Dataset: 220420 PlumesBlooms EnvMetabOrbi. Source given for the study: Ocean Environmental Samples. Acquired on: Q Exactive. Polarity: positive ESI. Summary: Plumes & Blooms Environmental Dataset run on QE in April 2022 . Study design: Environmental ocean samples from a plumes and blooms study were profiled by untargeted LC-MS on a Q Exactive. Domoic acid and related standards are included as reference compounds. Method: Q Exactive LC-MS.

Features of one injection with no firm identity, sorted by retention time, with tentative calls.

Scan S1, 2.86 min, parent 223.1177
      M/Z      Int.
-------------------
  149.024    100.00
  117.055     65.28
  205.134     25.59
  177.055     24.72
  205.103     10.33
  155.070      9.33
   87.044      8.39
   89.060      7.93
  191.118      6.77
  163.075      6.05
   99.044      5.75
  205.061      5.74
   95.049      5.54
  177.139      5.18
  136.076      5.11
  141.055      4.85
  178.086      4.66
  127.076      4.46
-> Ion formula C9H19O6+; adduct and structure open. This scan alone may not settle the call.

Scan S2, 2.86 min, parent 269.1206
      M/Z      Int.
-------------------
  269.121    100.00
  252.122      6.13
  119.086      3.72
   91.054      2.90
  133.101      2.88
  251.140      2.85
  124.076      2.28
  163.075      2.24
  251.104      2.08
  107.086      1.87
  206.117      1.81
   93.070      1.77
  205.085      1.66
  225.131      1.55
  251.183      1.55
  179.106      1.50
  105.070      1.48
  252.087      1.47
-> Tentative composition C14H21O3S+. Another ion of the same compound would help confirm this.

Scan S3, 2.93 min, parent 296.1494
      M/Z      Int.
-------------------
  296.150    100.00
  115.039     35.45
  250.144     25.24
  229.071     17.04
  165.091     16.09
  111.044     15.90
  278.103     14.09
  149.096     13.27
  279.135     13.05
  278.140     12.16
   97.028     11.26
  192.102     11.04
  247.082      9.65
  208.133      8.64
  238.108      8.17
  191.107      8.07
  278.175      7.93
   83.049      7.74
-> C15H22NO5+; most likely C15H21NO5 as [M+H]+. No structure assigned. (p = 0.82).
Peak formulas, by exact mass: 83.049 = C5H7O+; 97.028 = C5H5O2+; 111.044 = C6H7O2+; 115.039 = C5H7O3+; 149.096 = C10H13O+; 165.091 = C10H13O2+; 191.107 = C12H15O2+; 192.102 = C11H14NO2+; 208.133 = C12H18NO2+ (loss of C3H4O3); 238.108 = C12H16NO4+ (loss of C3H6O); 250.144 = C14H20NO3+ (loss of CH2O2); 278.140 = C15H20NO4+ (loss of H2O); 296.150 = C15H22NO5+ precursor
